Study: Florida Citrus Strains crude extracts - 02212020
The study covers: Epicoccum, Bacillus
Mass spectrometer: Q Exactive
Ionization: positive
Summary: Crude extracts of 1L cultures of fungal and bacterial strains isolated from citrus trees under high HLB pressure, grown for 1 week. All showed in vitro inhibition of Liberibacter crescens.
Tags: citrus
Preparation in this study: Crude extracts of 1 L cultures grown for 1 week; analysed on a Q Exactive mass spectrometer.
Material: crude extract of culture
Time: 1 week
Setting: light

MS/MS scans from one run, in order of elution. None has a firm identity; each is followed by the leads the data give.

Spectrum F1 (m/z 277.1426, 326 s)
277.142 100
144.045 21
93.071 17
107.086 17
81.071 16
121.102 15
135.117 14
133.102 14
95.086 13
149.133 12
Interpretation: Ion formula probably C14H22NaO4+. This ion alone may not settle the call. Confidence 0.85.
Peak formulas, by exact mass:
277.142 C14H22NaO4+ precursor
149.133 C11H17+
135.117 C10H15+
133.102 C10H13+
121.102 C9H13+
107.086 C8H11+
95.086 C7H11+
93.071 C7H9+
81.071 C6H9+

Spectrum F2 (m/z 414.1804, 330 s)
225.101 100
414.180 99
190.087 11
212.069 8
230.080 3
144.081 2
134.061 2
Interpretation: Ion formula probably C23H25N3NaO3+. Confidence 0.71.
Peak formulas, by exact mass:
414.180 C23H25N3NaO3+ precursor
225.101 C12H14N2NaO+
212.069 C11H11NNaO2+
190.087 C11H12NO2+

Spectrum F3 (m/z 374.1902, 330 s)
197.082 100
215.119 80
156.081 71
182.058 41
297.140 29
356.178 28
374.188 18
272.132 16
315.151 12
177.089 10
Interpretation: By mass alone: 156.081 C11H10N+.

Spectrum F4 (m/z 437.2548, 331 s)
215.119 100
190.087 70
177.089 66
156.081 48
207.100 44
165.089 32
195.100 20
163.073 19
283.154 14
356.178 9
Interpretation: By mass alone: 156.081 C11H10N+.

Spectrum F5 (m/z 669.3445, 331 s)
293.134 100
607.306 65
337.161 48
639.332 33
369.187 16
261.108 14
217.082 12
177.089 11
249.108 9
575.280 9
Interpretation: Ion formula probably C24H46N12NaO9+. Confidence 0.68.
Possible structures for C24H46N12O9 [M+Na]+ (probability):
COCN(COC)c1nc(NCOCNc2nc(N(COC)COC)nc(N(COC)COC)n2)nc(N(COC)COC)n1, p=18%
other, p=82%
Peak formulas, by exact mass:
639.332 C23H44N12NaO8+
607.306 C22H40N12NaO7+

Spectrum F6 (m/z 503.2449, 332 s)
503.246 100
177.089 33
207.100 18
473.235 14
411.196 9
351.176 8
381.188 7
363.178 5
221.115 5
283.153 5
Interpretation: Neutral losses: CH2O to 473.235.

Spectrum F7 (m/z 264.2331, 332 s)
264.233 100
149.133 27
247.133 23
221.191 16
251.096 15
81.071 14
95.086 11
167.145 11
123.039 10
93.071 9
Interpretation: Ion formula probably C17H30NO+. Confidence 0.84.
Possible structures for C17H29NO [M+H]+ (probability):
5,9,13-trimethyltetradeca-4,8,12-trienamide, CC(C)=CCCC(C)=CCCC(C)=CCCC(N)=O, p=10%
N-[(2E,6E)-3,7,11-trimethyldodeca-2,6,10-trienyl]acetamide, CC(=O)NCC=C(C)CCC=C(C)CCC=C(C)C, p=9%
other, p=81%
Peak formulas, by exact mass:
264.233 C17H30NO+ precursor
221.191 C15H25O+
167.145 C11H19O+
149.133 C11H17+
95.086 C7H11+
93.071 C7H9+
81.071 C6H9+

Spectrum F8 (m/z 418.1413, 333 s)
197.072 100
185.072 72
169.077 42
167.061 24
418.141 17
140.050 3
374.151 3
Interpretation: Ion formula probably C23H20N3O5+. Confidence 0.85.
Peak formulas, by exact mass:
418.141 C23H20N3O5+ precursor
197.072 C12H9N2O+
185.072 C11H9N2O+
169.077 C11H9N2+
167.061 C11H7N2+

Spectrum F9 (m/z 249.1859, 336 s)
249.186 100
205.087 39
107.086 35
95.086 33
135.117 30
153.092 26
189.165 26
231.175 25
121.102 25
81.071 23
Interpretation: The ion is C16H25O2+. Confidence 1.00.
Peak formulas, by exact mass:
249.186 C16H25O2+ precursor
231.175 C16H23O+
189.165 C14H21+
153.092 C9H13O2+
135.117 C10H15+
121.102 C9H13+
107.086 C8H11+
95.086 C7H11+
81.071 C6H9+

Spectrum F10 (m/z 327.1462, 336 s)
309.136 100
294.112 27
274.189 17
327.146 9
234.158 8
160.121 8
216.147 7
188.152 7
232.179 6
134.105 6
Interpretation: Ion formula probably C17H19N4O3+. Confidence 0.58.
Peak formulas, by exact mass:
327.146 C17H19N4O3+ precursor
309.136 C17H17N4O2+
294.112 C16H14N4O2+•

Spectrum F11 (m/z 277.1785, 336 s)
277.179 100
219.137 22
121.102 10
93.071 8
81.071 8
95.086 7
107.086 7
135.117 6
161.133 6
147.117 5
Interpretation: By mass alone: 147.117 C11H15+, 135.117 C10H15+, 121.102 C9H13+, 107.086 C8H11+, 95.086 C7H11+, 93.071 C7H9+, 81.071 C6H9+. Formula candidates: C15H26NaO3+, score 0.10. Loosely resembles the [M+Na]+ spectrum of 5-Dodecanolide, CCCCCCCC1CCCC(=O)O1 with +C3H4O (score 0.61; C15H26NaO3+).

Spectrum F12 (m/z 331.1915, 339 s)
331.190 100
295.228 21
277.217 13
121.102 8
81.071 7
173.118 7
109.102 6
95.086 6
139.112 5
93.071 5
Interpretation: The ion is C20H27O4+. Confidence 0.99.
Peak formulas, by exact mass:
331.190 C20H27O4+ precursor
173.118 C9H17O3+
139.112 C9H15O+
121.102 C9H13+
109.102 C8H13+
95.086 C7H11+
93.071 C7H9+
81.071 C6H9+

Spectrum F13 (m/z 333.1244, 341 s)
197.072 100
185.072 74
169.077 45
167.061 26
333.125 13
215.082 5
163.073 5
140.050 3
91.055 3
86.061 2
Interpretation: Likely formula C20H16N2O3 ([M+H]+, ion C20H17N2O3+). Confidence 0.79.
Peak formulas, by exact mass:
333.125 C20H17N2O3+ precursor
215.082 C12H11N2O2+
197.072 C12H9N2O+
185.072 C11H9N2O+
169.077 C11H9N2+
167.061 C11H7N2+

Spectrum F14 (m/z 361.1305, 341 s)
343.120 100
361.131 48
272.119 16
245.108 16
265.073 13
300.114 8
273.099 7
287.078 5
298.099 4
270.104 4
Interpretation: Neutral losses: H2O to 343.120. Formula candidates: C20H17N4O3+, score 0.83. Under C20H17N4O3+: peaks explained: 343.120 C20H15N4O2+, 300.114 C19H14N3O+, 298.099 C19H12N3O+, 273.099 C13H13N4O3+, 272.119 C18H14N3+, 265.073 C14H9N4O2+, 245.108 C17H13N2+.

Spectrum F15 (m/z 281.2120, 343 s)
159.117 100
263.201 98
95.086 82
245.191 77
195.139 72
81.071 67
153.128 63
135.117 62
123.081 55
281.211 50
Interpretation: The ion is C17H29O3+. Confidence 0.99.
Peak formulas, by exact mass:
281.211 C17H29O3+ precursor
263.201 C17H27O2+
245.191 C17H25O+
195.139 C12H19O2+
153.128 C10H17O+
135.117 C10H15+
123.081 C8H11O+
95.086 C7H11+
81.071 C6H9+

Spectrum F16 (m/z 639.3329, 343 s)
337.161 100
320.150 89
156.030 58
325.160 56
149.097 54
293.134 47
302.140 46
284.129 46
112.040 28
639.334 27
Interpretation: By mass alone: 149.097 C10H13O+, 112.040 C5H6NO2+.

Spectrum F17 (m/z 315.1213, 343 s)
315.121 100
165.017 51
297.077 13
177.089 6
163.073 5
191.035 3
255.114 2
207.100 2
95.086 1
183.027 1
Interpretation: Ion formula probably C16H20NaO5+. Confidence 0.64.
Peak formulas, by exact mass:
315.121 C16H20NaO5+ precursor
191.035 C10H7O4+
177.089 C9H14NaO2+
165.017 C6H6NaO4+
163.073 C8H12NaO2+

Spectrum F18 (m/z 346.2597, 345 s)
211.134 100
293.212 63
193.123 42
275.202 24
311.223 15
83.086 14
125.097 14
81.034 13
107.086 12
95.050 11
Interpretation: Likely formula C18H32O5 ([M+NH4]+, ion C18H36NO5+). Confidence 0.95.
Peak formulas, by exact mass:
311.223 C18H31O4+
293.212 C18H29O3+
275.202 C18H27O2+
125.097 C8H13O+
107.086 C8H11+
95.050 C6H7O+
83.086 C6H11+
81.034 C5H5O+

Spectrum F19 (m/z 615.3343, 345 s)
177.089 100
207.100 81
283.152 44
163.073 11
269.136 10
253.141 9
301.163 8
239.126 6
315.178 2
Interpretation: No confident match or formula.

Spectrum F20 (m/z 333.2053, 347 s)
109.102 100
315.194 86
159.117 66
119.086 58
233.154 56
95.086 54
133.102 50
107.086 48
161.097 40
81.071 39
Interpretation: Neutral losses: H2O to 315.194. By mass alone: 159.117 C12H15+, 133.102 C10H13+, 119.086 C9H11+, 109.102 C8H13+, 107.086 C8H11+, 95.086 C7H11+, 81.071 C6H9+. Formula candidates: C18H30NaO4+, score 0.34.

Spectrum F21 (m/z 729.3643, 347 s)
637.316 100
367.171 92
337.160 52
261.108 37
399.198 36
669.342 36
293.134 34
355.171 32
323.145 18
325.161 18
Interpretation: Neutral losses: C2H4O2 to 669.342.

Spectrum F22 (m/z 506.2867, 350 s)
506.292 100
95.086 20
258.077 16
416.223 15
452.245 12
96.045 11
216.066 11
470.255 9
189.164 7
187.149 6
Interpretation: By mass alone: 96.045 C5H6NO+, 95.086 C7H11+. Formula candidates: C22H46NNaO8P+, score 0.16.

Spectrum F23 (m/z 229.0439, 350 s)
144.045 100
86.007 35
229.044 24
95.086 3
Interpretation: Likely Indothiazinone, O=C(c1nccs1)c1c[nH]c2ccccc12 (C12H8N2OS, [M+H]+). Class: Indoles and derivatives. Confidence 0.80.
Possible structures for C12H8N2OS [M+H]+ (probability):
Indothiazinone, O=C(c1nccs1)c1c[nH]c2ccccc12, p=80%
other, p=20%
Peak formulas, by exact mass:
229.044 C12H9N2OS+ precursor
144.045 C9H6NO+ (piece *C(=O)c1c[nH]c2ccccc12)
86.007 C3H4NS+

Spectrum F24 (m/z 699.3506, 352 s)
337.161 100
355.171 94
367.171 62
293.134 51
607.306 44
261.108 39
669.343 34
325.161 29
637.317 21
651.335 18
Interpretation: Neutral losses: CH2O to 669.343.

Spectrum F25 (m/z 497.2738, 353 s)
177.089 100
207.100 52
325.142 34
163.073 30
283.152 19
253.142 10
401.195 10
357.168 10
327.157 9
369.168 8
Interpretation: No annotation.

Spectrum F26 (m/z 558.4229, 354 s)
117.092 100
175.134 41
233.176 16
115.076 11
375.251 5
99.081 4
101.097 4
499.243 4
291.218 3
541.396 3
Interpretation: Tentatively PPG (9), CC(O)COC(C)COC(C)COC(C)COC(C)COC(C)COC(C)COC(C)COC(C)CO (C27H56O10, [M+NH4]+). Class: Organooxygen compounds. Confidence 0.67.
Possible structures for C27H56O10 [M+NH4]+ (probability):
PPG (9), CC(O)COC(C)COC(C)COC(C)COC(C)COC(C)COC(C)COC(C)COC(C)CO, p=67%
other, p=33%
Peak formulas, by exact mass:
233.176 C12H25O4+
175.134 C9H19O3+
117.092 C6H13O2+
115.076 C6H11O2+
101.097 C6H13O+
99.081 C6H11O+

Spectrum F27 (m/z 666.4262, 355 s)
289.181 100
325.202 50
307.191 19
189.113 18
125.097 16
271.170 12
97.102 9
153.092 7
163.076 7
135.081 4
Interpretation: By mass alone: 125.097 C8H13O+, 97.102 C7H13+. Formula candidates: C36H60NO10+, score 0.15.

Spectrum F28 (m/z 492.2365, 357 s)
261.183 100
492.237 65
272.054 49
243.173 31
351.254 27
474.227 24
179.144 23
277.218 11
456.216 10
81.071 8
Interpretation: Likely formula C27H35NO6 ([M+Na]+, ion C27H35NNaO6+). This ion alone may not settle the call. Confidence 0.77.
Peak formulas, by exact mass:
492.237 C27H35NNaO6+ precursor
474.227 C27H33NNaO5+
277.218 C18H29O2+
272.054 C12H11NNaO5+
261.183 C15H26NaO2+
243.173 C15H24NaO+
179.144 C12H19O+
81.071 C6H9+

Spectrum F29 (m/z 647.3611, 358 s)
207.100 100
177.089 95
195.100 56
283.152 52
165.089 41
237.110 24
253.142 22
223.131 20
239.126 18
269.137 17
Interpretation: Ion formula probably C24H47N12O9+. Confidence 0.54.
Possible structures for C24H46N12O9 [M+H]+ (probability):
COCN(COC)c1nc(NCOCNc2nc(N(COC)COC)nc(N(COC)COC)n2)nc(N(COC)COC)n1, p=33%
other, p=67%
Peak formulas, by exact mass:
195.100 C7H11N6O+
177.089 C7H9N6+

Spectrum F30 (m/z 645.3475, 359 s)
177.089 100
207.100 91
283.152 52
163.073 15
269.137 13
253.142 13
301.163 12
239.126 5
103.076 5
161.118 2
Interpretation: Not annotated.

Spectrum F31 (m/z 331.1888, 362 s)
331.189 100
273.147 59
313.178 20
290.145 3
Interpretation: Ion formula probably C18H28NaO4+. Confidence 0.61.
Peak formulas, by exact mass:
331.189 C18H28NaO4+ precursor
313.178 C18H26NaO3+
273.147 C15H22NaO3+

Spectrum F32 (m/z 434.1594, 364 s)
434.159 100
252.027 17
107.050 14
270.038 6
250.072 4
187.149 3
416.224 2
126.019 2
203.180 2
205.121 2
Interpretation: Ion formula probably C23H25NNaO6+. Confidence 0.64.
Peak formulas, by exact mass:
434.159 C23H25NNaO6+ precursor
270.038 C12H9NNaO5+
252.027 C12H7NNaO4+
250.072 C12H12NO5+
205.121 C11H18NaO2+
187.149 C14H19+
126.019 C5H4NO3+
107.050 C7H7O+

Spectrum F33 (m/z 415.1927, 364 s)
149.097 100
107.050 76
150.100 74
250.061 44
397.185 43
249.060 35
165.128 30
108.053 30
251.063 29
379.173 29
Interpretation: Neutral losses: 2 H2O to 379.173. By mass alone: 165.128 C11H17O+, 149.097 C10H13O+, 107.050 C7H7O+.

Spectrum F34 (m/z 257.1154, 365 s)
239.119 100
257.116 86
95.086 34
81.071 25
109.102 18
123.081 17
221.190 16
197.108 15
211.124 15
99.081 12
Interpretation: The ion is C14H18NaO3+. This ion alone may not settle the call.
